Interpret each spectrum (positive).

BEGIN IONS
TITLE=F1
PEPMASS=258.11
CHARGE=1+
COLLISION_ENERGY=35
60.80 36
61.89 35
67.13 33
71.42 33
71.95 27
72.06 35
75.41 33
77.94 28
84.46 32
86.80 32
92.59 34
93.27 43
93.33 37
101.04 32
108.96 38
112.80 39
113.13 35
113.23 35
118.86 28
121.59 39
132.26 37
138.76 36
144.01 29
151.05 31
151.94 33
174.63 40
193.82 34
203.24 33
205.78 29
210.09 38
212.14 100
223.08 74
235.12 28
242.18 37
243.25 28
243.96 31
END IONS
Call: Best ion formula, uncertain: C8H21NO6P+. This spectrum alone may not be enough to confirm it. It comes off at 5.9 min.

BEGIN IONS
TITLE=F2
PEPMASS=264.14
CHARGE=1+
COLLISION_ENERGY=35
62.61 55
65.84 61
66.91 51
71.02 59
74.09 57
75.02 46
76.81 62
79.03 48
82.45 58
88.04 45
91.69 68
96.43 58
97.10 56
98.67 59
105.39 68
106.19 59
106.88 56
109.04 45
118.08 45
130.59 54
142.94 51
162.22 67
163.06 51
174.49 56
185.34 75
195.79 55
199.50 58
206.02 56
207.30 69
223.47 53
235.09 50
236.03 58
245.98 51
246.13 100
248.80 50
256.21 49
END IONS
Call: Best ion formula, uncertain: C11H22NO6+. This spectrum alone may not be enough to confirm it. It comes off at 28.0 min.

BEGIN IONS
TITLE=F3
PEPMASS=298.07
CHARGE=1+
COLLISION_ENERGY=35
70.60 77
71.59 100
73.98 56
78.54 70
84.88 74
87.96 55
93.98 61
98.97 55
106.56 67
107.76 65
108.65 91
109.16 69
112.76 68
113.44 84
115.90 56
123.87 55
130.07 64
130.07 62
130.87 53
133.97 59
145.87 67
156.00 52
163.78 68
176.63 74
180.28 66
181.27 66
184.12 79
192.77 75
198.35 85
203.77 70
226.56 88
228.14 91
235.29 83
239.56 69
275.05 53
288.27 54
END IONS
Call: Best ion formula, uncertain: C11H17KNO6+. Another ion of the same compound would help confirm this. It comes off at 19.6 min.

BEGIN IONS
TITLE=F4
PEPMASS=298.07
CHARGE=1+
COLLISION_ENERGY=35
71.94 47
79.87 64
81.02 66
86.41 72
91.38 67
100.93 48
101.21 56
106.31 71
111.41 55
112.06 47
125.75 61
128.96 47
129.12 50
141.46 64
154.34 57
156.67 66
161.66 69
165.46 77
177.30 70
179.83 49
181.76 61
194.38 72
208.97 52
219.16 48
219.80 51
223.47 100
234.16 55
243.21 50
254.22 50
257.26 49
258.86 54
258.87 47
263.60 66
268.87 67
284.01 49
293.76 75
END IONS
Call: Composition C11H17KNO6+; not identified further. Another ion of the same compound would help confirm this. It comes off at 19.1 min.

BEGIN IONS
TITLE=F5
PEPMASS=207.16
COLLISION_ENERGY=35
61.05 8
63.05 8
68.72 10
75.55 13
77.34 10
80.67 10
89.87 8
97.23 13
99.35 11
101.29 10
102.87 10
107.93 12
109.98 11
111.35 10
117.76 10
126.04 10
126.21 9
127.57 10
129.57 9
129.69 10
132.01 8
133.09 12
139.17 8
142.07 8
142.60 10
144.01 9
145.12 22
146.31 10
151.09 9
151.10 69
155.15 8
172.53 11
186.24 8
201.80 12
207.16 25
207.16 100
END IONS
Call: Best ion formula, uncertain: C10H23O4+. This spectrum alone may not be enough to confirm it. It comes off at 3.1 min.

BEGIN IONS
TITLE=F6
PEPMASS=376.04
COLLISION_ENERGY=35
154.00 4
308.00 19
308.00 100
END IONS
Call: Prochloraz, CCCN(CCOc1c(Cl)cc(Cl)cc1Cl)C(=O)n1ccnc1; C15H16Cl3N3O2, [M+H]+. No standard was run. A better scan would help confirm this. (p = 0.91). It comes off at 22.4 min.
Chance of each structure for C15H16Cl3N3O2 [M+H]+: Prochloraz, CCCN(CCOc1c(Cl)cc(Cl)cc1Cl)C(=O)n1ccnc1 (0.91) | not listed (0.09)

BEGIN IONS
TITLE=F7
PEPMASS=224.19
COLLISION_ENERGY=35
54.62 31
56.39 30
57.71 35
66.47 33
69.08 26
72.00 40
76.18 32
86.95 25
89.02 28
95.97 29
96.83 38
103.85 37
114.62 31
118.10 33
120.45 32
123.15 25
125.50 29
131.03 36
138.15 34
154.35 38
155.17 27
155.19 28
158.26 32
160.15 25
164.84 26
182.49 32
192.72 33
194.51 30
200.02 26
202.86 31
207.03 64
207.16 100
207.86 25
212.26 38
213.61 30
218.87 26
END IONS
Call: Best ion formula, uncertain: C10H26NO4+. This spectrum alone may not be enough to confirm it. It comes off at 0.7 min.

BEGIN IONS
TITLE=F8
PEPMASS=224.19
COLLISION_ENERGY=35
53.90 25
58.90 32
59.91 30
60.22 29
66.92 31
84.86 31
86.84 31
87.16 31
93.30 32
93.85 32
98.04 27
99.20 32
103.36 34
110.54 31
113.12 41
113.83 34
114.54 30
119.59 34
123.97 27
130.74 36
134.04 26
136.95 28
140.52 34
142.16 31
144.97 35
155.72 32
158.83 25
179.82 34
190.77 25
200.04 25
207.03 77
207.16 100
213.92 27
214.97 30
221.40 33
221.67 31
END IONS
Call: Best ion formula, uncertain: C10H26NO4+. This spectrum alone may not be enough to confirm it. It comes off at 3.4 min.

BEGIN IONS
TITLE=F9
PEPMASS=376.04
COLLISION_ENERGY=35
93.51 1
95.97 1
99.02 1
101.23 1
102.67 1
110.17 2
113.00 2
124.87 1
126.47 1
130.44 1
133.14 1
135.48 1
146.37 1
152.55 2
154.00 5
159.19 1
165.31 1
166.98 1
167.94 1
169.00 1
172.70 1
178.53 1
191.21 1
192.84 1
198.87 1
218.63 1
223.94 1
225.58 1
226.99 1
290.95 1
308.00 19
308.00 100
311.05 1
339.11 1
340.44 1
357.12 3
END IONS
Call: Likely Prochloraz, CCCN(CCOc1c(Cl)cc(Cl)cc1Cl)C(=O)n1ccnc1 (C15H16Cl3N3O2, [M+H]+). Likely class: Phenol ethers. A better scan would help confirm this. (p = 0.88). It comes off at 30.3 min.
Chance of each structure for C15H16Cl3N3O2 [M+H]+: Prochloraz, CCCN(CCOc1c(Cl)cc(Cl)cc1Cl)C(=O)n1ccnc1 (0.88) | not listed (0.12)

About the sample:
Source given for the study: Lotus japonicus
Instrument: LTQ-FT (Thermo Fisher Scientific)
Sample metadata: organism: Lotus japonicus; tissue: flower; ecotype: B-129
Project: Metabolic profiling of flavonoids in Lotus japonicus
